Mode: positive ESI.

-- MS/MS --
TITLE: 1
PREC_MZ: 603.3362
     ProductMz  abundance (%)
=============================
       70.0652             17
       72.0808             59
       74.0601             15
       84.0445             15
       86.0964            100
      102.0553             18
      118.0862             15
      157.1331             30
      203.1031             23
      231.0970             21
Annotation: Tentative composition C26H47N6O10+. tR 3.8 min.
Fragment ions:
  m/z 70.0652 C4H8N+
  m/z 72.0808 C4H10N+
  m/z 74.0601 C3H8NO+
  m/z 84.0445 C4H6NO+
  m/z 86.0964 C5H12N+
  m/z 102.0553 C4H8NO2+
  m/z 118.0862 C5H12NO2+
  m/z 157.1331 C8H17N2O+
  m/z 231.0970 C9H15N2O5+

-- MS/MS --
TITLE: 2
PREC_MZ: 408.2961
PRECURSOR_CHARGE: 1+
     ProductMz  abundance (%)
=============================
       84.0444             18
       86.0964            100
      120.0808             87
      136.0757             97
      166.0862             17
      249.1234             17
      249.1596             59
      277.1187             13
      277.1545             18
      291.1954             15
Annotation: Low-mass fragments fit 136.0757 C8H10NO+, 120.0808 C8H10N+, 86.0964 C5H12N+, 84.0444 C4H6NO+. Commonly read as 136.0757 (tyrosine immonium), 120.0808 (phenylalanine immonium), 86.0964 (leucine or isoleucine immonium), though other structures fit. Ranked ion formulas (unconfirmed): C20H42NO7+ (55% of fragment height). tR 4.4 min.

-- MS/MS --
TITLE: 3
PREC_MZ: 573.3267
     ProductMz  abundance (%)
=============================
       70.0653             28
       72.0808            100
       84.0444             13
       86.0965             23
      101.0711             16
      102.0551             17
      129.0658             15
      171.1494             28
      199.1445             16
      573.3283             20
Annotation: Ion C25H45N6O9+, likely [M+H]+ of C25H44N6O9; structure open. Class: Carboxylic acids and derivatives. A better scan would help confirm this. tR 3.7 min.
Fragment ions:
  m/z 70.0653 C4H8N+
  m/z 72.0808 C4H10N+
  m/z 84.0444 C4H6NO+
  m/z 86.0965 C5H12N+
  m/z 101.0711 C4H9N2O+
  m/z 102.0551 C4H8NO2+
  m/z 129.0658 C5H9N2O2+
  m/z 171.1494 C9H19N2O+
  m/z 199.1445 C10H19N2O2+
  m/z 573.3283 C25H45N6O9+ (precursor)

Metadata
Source: Mus musculus
Instrument: Q Exactive
Study: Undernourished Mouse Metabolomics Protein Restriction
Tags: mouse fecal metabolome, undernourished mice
